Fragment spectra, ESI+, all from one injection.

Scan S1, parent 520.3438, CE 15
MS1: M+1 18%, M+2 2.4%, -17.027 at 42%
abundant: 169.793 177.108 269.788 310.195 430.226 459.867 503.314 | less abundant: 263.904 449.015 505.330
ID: Neutral losses: NH3 to 503.314. Eluted at 429 s.

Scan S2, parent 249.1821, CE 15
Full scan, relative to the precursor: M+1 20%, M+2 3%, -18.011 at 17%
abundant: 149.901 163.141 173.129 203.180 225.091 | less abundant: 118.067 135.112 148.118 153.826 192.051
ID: No annotation. Eluted at 597 s.

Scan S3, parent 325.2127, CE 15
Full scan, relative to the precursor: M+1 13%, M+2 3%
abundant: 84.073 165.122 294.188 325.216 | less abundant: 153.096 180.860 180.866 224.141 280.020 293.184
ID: Neutral losses: CH4O to 293.184. Eluted at 599 s.

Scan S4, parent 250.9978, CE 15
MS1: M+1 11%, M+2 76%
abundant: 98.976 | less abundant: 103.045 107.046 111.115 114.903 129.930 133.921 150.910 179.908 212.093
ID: Unknown. Eluted at 626 s.

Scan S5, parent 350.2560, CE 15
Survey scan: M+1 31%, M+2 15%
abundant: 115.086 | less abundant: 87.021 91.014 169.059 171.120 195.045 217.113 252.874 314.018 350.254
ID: Unassigned. Eluted at 629 s.

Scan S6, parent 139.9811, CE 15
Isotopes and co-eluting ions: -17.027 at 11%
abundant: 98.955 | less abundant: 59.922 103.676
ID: Reads as inorganic or metal-containing ion. A better scan would help confirm this. (p = 0.78). Eluted at 647 s.

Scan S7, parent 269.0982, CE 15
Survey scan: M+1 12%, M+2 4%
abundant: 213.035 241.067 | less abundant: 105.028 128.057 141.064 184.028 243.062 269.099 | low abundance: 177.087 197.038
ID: Tentatively 2,4-Diethyl-thioxanthen-9-one, CCc1cc(CC)c2sc3ccccc3c(=O)c2c1 (C17H16OS, [M+H]+). Some main peaks are unassigned, so the spectrum may be mixed. Eluted at 694 s.

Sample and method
MS platform: Waters SYNAPT G2-S
